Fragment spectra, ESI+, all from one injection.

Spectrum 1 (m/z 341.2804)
[67.054]=142 "C5H7+";
[81.070]=296 "C6H9+";
[95.085]=128 "C7H11+";
[97.101]=100 "C7H13+";
[107.086]=108 "C8H11+";
[109.101]=109 "C8H13+";
[119.085]=126 "C9H11+";
[121.101]=130 "C9H13+";
[133.101]=113 "C10H13+";
[341.281]=999 "C19H37N2O3+ precursor"
Interpretation: Best ion formula, uncertain: C19H37N2O3+. This scan alone may not settle the call. RT = 4.8 min

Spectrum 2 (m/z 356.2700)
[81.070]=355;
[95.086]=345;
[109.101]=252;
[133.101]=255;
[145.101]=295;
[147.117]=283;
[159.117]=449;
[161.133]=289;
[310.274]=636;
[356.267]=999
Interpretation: Low-mass fragments fit 161.133 C12H17+, 159.117 C12H15+, 147.117 C11H15+, 145.101 C11H13+, 133.101 C10H13+, 109.101 C8H13+, 95.086 C7H11+, 81.070 C6H9+. Tentative formulas, best first: C20H39NO2P+, score 0.10. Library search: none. RT = 4.8 min

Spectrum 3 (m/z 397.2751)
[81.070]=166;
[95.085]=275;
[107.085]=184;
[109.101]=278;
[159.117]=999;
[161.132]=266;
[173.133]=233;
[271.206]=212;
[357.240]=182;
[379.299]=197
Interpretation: Low-mass fragments fit 173.133 C13H17+, 161.132 C12H17+, 159.117 C12H15+, 109.101 C8H13+, 107.085 C8H11+, 95.085 C7H11+, 81.070 C6H9+. Tentative formulas, best first: C26H37O3+, score 0.30. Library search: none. RT = 4.8 min

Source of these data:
Sample origin: Mus musculus
Instrument: Q Exactive
Treatment: MV
Material: stool
Time: post stress
Extract: methanol-water (1:1)
Strain: C57BL/6N
Sleep: sleep deprivation
Latitude and longitude as deposited: 42.06 N, 87.67 W
Method: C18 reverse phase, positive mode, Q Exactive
Data set: ONR Primary - Stool
Tags: sleep, GNPS, ONR, Stool, Metabolomics
